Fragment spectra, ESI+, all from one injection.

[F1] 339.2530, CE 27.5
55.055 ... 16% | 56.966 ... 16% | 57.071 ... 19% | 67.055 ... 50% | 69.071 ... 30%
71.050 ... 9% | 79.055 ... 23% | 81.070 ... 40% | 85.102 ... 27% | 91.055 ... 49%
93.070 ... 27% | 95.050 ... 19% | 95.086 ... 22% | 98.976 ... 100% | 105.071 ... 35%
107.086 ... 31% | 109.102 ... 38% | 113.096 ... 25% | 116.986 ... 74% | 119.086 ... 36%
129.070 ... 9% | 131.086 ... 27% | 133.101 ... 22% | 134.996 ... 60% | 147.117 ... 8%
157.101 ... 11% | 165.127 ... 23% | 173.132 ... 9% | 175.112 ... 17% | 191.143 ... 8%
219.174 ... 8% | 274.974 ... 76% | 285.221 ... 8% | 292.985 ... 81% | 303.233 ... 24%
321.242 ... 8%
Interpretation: Ion formula C20H35O4+; adduct and structure open. (p = 0.99).
Peak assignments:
55.055 C4H7+
57.071 C4H9+
67.055 C5H7+
69.071 C5H9+
71.050 C4H7O+
79.055 C6H7+
81.070 C6H9+
85.102 C6H13+
91.055 C7H7+
93.070 C7H9+
95.050 C6H7O+
95.086 C7H11+
105.071 C8H9+
107.086 C8H11+
109.102 C8H13+
113.096 C7H13O+
119.086 C9H11+
129.070 C10H9+
131.086 C10H11+
133.101 C10H13+
147.117 C11H15+
157.101 C12H13+
165.127 C11H17O+
173.132 C13H17+
175.112 C12H15O+
191.143 C13H19O+
219.174 C15H23O+
285.221 C20H29O+ loss of 3 H2O
303.233 C20H31O2+ loss of 2 H2O
321.242 C20H33O3+ loss of H2O

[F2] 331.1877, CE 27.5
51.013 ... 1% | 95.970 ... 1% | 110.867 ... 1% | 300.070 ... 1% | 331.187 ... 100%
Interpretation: Best ion formula, uncertain: C18H28NaO4+.

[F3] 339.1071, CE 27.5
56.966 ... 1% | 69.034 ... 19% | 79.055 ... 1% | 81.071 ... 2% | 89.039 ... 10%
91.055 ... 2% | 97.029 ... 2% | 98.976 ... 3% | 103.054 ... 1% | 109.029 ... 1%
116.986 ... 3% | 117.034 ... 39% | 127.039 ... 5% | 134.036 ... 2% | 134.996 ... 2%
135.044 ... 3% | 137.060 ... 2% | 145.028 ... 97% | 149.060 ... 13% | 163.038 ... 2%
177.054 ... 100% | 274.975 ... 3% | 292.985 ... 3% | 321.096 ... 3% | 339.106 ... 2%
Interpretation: [M+H-H2O]+ of C16H20O9; a weak lead is HY-N2723, COc1cc(C=CC(=O)OCC2OC(O)C(O)C(O)C2O)ccc1O or something close to it. Likely class: Cinnamic acids and derivatives. (p = 0.50).
Peak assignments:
69.034 C4H5O+
89.039 C7H5+
117.034 C8H5O+
127.039 C6H7O3+
145.028 C9H5O2+
149.060 C9H9O2+
177.054 C10H9O3+
339.106 precursor
Ranked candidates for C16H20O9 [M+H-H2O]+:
HY-N2723, COc1cc(C=CC(=O)OCC2OC(O)C(O)C(O)C2O)ccc1O (0.19)
Feruloyl Hexoside, COc1cc(C=CC(=O)OC2OC(CO)C(O)C(O)C2O)ccc1O (0.14)
something else (0.67)

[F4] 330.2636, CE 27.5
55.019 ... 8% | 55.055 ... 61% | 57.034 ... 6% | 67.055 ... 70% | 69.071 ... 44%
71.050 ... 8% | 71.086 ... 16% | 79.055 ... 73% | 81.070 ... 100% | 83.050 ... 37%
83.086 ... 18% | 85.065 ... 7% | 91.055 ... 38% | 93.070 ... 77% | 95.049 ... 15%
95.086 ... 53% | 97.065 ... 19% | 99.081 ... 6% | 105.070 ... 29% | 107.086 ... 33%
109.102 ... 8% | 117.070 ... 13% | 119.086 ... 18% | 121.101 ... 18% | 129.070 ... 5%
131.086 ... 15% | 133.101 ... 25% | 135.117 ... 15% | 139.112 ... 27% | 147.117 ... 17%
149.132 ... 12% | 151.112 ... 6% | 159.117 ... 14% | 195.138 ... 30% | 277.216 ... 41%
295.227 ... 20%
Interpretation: [M+NH4]+ of C18H32O4; a weak lead is CCCCCC1OC1CC1OC1CCCCCCCC(=O)O or something close to it. (p = 0.51).
Peak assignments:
55.019 C3H3O+
55.055 C4H7+
57.034 C3H5O+
67.055 C5H7+
69.071 C5H9+
71.050 C4H7O+
71.086 C5H11+
79.055 C6H7+
81.070 C6H9+
83.050 C5H7O+
83.086 C6H11+
85.065 C5H9O+
91.055 C7H7+
93.070 C7H9+
95.049 C6H7O+
95.086 C7H11+
97.065 C6H9O+
99.081 C6H11O+
105.070 C8H9+
107.086 C8H11+
109.102 C8H13+
117.070 C9H9+
119.086 C9H11+
121.101 C9H13+
129.070 C10H9+
131.086 C10H11+
133.101 C10H13+
135.117 C10H15+
139.112 C9H15O+
147.117 C11H15+
149.132 C11H17+
151.112 C10H15O+
159.117 C12H15+
277.216 C18H29O2+ loss of 2 H2O + NH3
295.227 C18H31O3+ loss of H2O + NH3
Ranked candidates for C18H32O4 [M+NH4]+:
CCCCCC1OC1CC1OC1CCCCCCCC(=O)O (0.41)
something else (0.59)

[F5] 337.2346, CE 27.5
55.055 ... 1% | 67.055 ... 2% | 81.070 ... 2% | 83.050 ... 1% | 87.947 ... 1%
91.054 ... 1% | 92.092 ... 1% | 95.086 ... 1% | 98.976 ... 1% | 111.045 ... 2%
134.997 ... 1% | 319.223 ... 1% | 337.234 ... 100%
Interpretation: Best ion formula, uncertain: C18H34NaO4+. (p = 0.74).
Peak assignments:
55.055 C4H7+
67.055 C5H7+
81.070 C6H9+
83.050 C5H7O+
91.054 C7H7+
95.086 C7H11+
111.045 C6H7O2+
337.234 precursor

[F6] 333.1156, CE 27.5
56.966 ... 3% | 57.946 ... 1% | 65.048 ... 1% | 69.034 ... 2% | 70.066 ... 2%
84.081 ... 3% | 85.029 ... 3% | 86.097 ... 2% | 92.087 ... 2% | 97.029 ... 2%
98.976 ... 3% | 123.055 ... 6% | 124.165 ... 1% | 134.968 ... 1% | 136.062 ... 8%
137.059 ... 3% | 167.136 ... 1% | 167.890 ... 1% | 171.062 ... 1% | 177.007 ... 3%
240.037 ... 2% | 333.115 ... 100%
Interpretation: Mass differences fit C6H10O5 to 171.062. Small ions: 136.062 C5H6N5+, 123.055 C6H7N2O+, 97.029 C5H5O2+, 86.097 C5H12N+, 85.029 C4H5O2+, 84.081 C5H10N+, 70.066 C4H8N+, 69.034 C4H5O+. Commonly read as 136.062 (protonated adenine), 86.097 (leucine or isoleucine immonium), 84.081 (lysine or pipecolate immonium), though other structures fit. Tentative formulas, best first: C10H17N6O7+ (61% of fragment height).

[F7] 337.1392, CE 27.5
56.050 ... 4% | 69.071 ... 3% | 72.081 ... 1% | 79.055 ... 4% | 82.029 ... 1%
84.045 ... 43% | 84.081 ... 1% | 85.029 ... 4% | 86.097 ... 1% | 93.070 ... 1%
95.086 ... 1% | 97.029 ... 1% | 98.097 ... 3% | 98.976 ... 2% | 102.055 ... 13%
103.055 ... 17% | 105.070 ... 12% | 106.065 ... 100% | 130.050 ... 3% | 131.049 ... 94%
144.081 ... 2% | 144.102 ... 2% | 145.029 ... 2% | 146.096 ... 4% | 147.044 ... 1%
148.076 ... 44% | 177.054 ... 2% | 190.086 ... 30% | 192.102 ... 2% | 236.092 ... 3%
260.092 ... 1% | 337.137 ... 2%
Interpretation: Likely formula C16H20N2O6 ([M+H]+, ion C16H21N2O6+). Likely class: Carboxylic acids and derivatives. (p = 0.82).
Peak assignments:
84.045 C4H6NO+
85.029 C4H5O2+
102.055 C4H8NO2+
103.055 C8H7+
105.070 C8H9+
106.065 C7H8N+
131.049 C9H7O+
148.076 C9H10NO+
190.086 C11H12NO2+
337.137 precursor

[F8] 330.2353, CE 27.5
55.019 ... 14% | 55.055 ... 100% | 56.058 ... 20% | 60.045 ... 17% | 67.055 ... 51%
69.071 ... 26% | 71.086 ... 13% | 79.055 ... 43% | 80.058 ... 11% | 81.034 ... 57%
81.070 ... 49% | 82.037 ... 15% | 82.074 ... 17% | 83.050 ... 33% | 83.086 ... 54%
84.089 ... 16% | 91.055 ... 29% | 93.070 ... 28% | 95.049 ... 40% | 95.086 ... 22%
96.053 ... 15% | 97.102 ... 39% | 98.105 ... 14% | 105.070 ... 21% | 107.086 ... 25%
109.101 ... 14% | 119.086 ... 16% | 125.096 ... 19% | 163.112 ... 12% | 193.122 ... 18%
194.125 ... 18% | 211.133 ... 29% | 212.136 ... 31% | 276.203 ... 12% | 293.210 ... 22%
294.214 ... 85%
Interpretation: Mass differences fit 2 H2O to 294.214, 3 H2O to 276.203. Small ions: 125.096 C8H13O+, 119.086 C9H11+, 109.101 C8H13+, 107.086 C8H11+, 105.070 C8H9+, 97.102 C7H13+, 95.086 C7H11+, 95.049 C6H7O+, 93.070 C7H9+, 91.055 C7H7+, 83.086 C6H11+, 83.050 C5H7O+, 81.070 C6H9+, 81.034 C5H5O+, 79.055 C6H7+, 71.086 C5H11+, 69.071 C5H9+, 67.055 C5H7+. Commonly read as 91.055 (benzyl or tropylium), though other structures fit.

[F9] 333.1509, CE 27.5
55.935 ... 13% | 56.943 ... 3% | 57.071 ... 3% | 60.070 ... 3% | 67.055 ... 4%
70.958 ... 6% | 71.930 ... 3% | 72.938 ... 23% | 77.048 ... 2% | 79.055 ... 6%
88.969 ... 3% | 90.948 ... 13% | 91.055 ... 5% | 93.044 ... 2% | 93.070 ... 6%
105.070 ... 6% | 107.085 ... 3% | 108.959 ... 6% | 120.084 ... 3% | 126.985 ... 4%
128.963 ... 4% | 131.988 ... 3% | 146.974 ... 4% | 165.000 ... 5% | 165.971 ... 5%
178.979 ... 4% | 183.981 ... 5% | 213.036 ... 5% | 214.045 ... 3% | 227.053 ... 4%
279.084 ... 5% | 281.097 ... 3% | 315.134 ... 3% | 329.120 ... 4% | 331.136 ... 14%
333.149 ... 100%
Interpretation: Small ions: 107.085 C8H11+, 105.070 C8H9+, 93.070 C7H9+, 93.044 C5H5N2+, 91.055 C7H7+, 79.055 C6H7+. Commonly read as 91.055 (benzyl or tropylium), though other structures fit.

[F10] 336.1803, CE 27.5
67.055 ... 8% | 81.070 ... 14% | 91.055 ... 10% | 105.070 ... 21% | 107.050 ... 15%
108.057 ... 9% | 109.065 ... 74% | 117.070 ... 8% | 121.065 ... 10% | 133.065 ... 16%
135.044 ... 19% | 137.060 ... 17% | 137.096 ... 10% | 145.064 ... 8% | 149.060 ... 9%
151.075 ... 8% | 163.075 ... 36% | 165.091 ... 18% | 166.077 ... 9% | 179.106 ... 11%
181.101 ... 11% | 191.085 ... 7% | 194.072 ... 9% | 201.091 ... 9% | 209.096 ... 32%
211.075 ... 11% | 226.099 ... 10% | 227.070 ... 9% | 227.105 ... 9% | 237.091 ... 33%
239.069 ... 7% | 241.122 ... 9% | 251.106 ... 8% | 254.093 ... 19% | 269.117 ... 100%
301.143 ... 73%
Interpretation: Best ion formula, uncertain: C18H26NO5+. (p = 0.89).
Peak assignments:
67.055 C5H7+
81.070 C6H9+
91.055 C7H7+
105.070 C8H9+
107.050 C7H7O+
109.065 C7H9O+
117.070 C9H9+
121.065 C8H9O+
133.065 C9H9O+
135.044 C8H7O2+
137.060 C8H9O2+
137.096 C9H13O+
145.064 C10H9O+
149.060 C9H9O2+
151.075 C9H11O2+
163.075 C10H11O2+
165.091 C10H13O2+
179.106 C11H15O2+
181.101 C14H13+
191.085 C15H11+
201.091 C13H13O2+
209.096 C15H13O+
226.099 C15H14O2+•
237.091 C16H13O2+ loss of C2H13NO3
241.122 C16H17O2+ loss of C2H9NO3
251.106 C17H15O2+ loss of CH11NO3
254.093 C16H14O3+•
269.117 C17H17O3+ loss of CH9NO2
301.143 C18H21O4+ loss of H2O + NH3

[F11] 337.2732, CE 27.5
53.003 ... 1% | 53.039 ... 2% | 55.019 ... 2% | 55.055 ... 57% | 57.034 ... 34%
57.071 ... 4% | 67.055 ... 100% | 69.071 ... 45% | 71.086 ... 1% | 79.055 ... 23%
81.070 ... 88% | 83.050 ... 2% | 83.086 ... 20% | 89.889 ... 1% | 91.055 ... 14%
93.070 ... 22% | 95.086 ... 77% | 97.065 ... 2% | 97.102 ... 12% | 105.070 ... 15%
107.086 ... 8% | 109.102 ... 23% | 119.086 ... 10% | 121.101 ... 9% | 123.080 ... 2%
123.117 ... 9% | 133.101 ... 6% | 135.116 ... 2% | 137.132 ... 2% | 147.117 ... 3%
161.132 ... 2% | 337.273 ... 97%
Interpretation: Probably MG 18:2, C21H38O4, as [M+H-H2O]+. (p = 0.70).
Peak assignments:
55.055 C4H7+
57.034 C3H5O+
67.055 C5H7+
69.071 C5H9+
79.055 C6H7+
81.070 C6H9+
83.086 C6H11+
91.055 C7H7+
93.070 C7H9+
95.086 C7H11+
97.102 C7H13+
105.070 C8H9+
107.086 C8H11+
109.102 C8H13+
119.086 C9H11+
121.101 C9H13+
123.117 C9H15+
133.101 C10H13+
337.273 precursor

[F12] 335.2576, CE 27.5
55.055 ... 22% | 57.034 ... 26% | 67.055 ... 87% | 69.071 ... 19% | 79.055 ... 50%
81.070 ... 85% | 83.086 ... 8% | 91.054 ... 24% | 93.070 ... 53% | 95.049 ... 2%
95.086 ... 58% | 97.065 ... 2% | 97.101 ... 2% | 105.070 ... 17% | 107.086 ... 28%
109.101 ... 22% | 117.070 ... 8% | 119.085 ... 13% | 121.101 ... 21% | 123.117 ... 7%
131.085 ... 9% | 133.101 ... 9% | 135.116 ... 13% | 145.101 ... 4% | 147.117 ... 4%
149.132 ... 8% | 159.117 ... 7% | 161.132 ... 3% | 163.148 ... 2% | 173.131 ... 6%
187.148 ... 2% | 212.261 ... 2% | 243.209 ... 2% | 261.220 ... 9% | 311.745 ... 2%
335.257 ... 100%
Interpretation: Tentatively the lipid MG 18:3 (C21H36O4, [M+H-H2O]+). (p = 0.60).
Peak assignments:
55.055 C4H7+
57.034 C3H5O+
67.055 C5H7+
69.071 C5H9+
79.055 C6H7+
81.070 C6H9+
83.086 C6H11+
91.054 C7H7+
93.070 C7H9+
95.086 C7H11+
105.070 C8H9+
107.086 C8H11+
109.101 C8H13+
117.070 C9H9+
119.085 C9H11+
121.101 C9H13+
123.117 C9H15+
131.085 C10H11+
133.101 C10H13+
135.116 C10H15+
145.101 C11H13+
147.117 C11H15+
149.132 C11H17+
159.117 C12H15+
335.257 precursor

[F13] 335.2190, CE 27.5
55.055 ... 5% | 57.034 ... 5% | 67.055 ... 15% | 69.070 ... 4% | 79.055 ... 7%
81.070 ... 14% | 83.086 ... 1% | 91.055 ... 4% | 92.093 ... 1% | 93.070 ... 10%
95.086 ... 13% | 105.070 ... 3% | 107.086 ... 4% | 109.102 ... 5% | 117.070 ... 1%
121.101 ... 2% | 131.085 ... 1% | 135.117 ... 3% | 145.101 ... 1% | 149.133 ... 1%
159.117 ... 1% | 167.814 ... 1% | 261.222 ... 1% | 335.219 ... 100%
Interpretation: Likely formula C18H32O4 ([M+Na]+, ion C18H32NaO4+). (p = 0.76).
Peak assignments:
55.055 C4H7+
57.034 C3H5O+
67.055 C5H7+
69.070 C5H9+
79.055 C6H7+
81.070 C6H9+
83.086 C6H11+
91.055 C7H7+
93.070 C7H9+
95.086 C7H11+
105.070 C8H9+
107.086 C8H11+
109.102 C8H13+
117.070 C9H9+
121.101 C9H13+
131.085 C10H11+
135.117 C10H15+
145.101 C11H13+
149.133 C11H17+
159.117 C12H15+
261.222 C18H29O+ loss of H3NaO3
335.219 precursor

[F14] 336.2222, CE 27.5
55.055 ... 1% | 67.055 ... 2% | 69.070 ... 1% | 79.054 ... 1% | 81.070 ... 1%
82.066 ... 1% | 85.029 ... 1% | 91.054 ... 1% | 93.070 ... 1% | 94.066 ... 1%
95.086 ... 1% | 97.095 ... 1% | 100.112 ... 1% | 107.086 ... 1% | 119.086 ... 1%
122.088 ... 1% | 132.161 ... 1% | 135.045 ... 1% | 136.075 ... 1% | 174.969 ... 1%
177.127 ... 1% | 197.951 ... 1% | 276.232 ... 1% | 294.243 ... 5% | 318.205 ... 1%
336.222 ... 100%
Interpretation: Small ions: 136.075 C8H10NO+, 119.086 C9H11+, 107.086 C8H11+, 100.112 C6H14N+, 95.086 C7H11+, 94.066 C6H8N+, 93.070 C7H9+, 91.054 C7H7+, 85.029 C4H5O2+, 82.066 C5H8N+, 81.070 C6H9+, 79.054 C6H7+, 69.070 C5H9+, 67.055 C5H7+. Commonly read as 91.054 (benzyl or tropylium), though other structures fit.

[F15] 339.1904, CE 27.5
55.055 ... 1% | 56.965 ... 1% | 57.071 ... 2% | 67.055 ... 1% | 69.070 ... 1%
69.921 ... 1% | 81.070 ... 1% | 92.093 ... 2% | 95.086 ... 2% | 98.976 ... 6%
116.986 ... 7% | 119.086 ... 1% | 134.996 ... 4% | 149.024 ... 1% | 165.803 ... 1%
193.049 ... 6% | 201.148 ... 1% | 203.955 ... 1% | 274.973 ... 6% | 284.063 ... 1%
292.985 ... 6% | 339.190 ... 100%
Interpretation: Small ions: 119.086 C9H11+, 95.086 C7H11+, 81.070 C6H9+, 69.070 C5H9+, 55.055 C4H7+.

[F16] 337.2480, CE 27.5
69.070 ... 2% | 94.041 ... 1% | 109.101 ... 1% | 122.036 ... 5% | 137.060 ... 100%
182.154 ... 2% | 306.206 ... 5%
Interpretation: Best ion formula, uncertain: C19H33N2O3+. (p = 0.60).
Peak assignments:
137.060 C8H9O2+
306.206 C18H28NO3+ loss of CH5N
Ranked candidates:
11-amino-N-[(4-hydroxy-3-methoxyphenyl)methyl]undecanamide, COc1cc(CNC(=O)CCCCCCCCCCN)ccc1O as [M+H]+ (0.13)
Homocapsaicin, COc1cc(CNC(=O)CCCCCC=CC(C)C)ccc1O as [M+NH4]+ (0.03)
something else (0.84)

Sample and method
Source given for the study: Cycas revoluta
Acquired on: Q Exactive
Data set: Reference metabolome of Cycas revoluta, several tissues, redundant spectra removed
